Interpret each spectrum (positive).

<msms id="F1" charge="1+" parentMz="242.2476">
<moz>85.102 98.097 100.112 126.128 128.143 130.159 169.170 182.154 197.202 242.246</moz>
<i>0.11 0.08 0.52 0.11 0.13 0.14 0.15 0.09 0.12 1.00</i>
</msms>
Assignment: Candidate ion formulas, none certain: C15H32NO+ (54% of fragment height). If right, neutral C15H31NO, [M+H]+. Under C15H32NO+: fragment formulas: 130.159 C8H20N+, 128.143 C8H18N+, 126.128 C8H16N+, 100.112 C6H14N+, 98.097 C6H12N+, 85.102 C6H13+. Observed at 646 s.

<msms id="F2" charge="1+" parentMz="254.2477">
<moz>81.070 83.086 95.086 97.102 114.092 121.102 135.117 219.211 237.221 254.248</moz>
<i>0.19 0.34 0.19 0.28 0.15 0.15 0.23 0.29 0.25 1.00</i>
<ann>"C6H9+" "C6H11+" "C7H11+" "C7H13+" "C6H12NO+" "C9H13+" "C10H15+" "C16H27+ loss of H2O + NH3" "C16H29O+ loss of NH3" "C16H32NO+ precursor"</ann>
</msms>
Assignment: Likely formula C16H31NO ([M+H]+, ion C16H32NO+). Class: Fatty Acyls. Observed at 647 s.

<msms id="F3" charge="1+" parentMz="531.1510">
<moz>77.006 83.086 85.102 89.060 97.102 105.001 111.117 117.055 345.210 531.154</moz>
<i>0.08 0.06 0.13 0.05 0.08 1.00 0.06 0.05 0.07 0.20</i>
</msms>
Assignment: By mass alone: 117.055 C5H9O3+, 111.117 C8H15+, 97.102 C7H13+, 83.086 C6H11+. Observed at 655 s.

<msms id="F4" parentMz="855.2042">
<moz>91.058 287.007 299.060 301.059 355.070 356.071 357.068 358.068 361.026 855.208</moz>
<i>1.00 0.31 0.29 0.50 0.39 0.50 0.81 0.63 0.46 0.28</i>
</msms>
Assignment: Unknown. Observed at 667 s.

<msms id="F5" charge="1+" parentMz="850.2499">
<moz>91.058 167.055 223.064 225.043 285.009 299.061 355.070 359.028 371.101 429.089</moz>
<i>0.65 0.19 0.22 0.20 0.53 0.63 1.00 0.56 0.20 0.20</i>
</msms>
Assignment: Reads as siloxane background ion. Observed at 669 s.

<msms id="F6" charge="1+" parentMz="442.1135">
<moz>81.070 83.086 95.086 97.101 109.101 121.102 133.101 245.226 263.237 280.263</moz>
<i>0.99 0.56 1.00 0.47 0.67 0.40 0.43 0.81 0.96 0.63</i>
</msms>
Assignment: By mass alone: 133.101 C10H13+, 121.102 C9H13+, 109.101 C8H13+, 97.101 C7H13+, 95.086 C7H11+, 83.086 C6H11+, 81.070 C6H9+. Observed at 674 s.

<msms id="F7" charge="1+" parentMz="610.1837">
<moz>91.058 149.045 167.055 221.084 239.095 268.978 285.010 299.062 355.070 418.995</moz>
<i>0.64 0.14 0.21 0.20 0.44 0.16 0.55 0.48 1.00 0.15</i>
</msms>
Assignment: Reads as siloxane background ion. Observed at 675 s.

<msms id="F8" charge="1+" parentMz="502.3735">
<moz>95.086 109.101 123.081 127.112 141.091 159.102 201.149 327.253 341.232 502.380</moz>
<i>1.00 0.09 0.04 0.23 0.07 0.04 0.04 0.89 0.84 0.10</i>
<ann>"C7H11+" "C8H13+" "C8H11O+" "C8H15O+" "C8H13O2+" "" "" "C19H35O4+" "C19H33O5+" "C27H52NO7+ precursor"</ann>
</msms>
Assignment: Tentative composition C27H52NO7+. Observed at 677 s.

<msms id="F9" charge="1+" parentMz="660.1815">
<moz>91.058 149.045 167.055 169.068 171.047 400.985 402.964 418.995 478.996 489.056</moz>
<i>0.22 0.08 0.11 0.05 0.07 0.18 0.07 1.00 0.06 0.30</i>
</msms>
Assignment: By mass alone: 149.045 C5H9O5+. Observed at 682 s.

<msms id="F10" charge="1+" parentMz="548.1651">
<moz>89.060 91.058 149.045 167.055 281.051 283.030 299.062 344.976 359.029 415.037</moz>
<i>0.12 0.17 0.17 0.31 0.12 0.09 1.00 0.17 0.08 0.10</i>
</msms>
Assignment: By mass alone: 149.045 C5H9O5+, 89.060 C4H9O2+. Observed at 689 s.

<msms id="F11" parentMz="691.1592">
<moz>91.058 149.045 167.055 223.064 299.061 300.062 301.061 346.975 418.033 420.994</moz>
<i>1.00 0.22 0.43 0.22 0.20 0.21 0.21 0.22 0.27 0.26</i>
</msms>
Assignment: By mass alone: 149.045 C5H9O5+. Observed at 692 s.

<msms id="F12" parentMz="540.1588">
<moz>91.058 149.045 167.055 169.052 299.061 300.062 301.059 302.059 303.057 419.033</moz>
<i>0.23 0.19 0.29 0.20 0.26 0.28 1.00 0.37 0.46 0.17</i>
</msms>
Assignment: By mass alone: 149.045 C5H9O5+. Observed at 696 s.

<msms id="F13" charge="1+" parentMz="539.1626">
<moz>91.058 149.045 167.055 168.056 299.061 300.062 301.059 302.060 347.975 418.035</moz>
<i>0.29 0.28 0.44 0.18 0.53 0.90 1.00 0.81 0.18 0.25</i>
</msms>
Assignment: By mass alone: 168.056 C10H6N3+, 149.045 C5H9O5+. Observed at 702 s.

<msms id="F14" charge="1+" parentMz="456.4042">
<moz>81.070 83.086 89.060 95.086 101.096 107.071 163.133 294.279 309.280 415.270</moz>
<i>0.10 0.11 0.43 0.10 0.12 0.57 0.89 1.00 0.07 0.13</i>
<ann>"C6H9+" "C6H11+" "" "C7H11+" "C6H13O+" "C4H11O3+" "C8H19O3+" "C19H36NO+" "C20H37O2+" ""</ann>
</msms>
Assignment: Tentative composition C27H54NO4+. Observed at 711 s.

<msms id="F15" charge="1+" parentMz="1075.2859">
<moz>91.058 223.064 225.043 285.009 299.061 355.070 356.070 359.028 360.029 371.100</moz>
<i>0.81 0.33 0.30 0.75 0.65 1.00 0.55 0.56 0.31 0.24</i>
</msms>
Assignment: Reads as siloxane background ion. Observed at 713 s.

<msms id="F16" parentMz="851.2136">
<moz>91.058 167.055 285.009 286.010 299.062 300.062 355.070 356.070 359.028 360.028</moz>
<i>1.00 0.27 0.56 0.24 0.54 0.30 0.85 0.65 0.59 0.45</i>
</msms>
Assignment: Reads as siloxane background ion. Observed at 746 s.

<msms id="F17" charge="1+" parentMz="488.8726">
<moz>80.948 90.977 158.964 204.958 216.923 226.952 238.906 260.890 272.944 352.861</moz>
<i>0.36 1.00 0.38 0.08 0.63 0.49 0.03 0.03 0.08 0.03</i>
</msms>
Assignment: Reads as inorganic or metal-containing ion. Observed at 784 s.

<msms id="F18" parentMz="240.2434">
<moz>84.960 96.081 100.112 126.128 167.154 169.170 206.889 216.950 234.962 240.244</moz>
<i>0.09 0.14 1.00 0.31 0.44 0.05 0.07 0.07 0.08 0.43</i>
<ann>"" "C6H10N+" "C6H14N+" "C8H16N+" "C10H19N2+ loss of C4H11N" "C10H21N2+ loss of C4H9N" "" "" "" "C14H30N3+ precursor"</ann>
</msms>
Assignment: Likely formula C14H29N3 ([M+H]+, ion C14H30N3+). Observed at 786 s.

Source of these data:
Source given for the study: environmental samples
Mass spectrometer: Q Exactive
Depth (m): 10
Method: C18 reverse phase, Q Exactive
Setting: reef
Material: seawater dissolved organic matter
Extract: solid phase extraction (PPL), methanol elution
Dataset: DOM samples from Aruba 2019
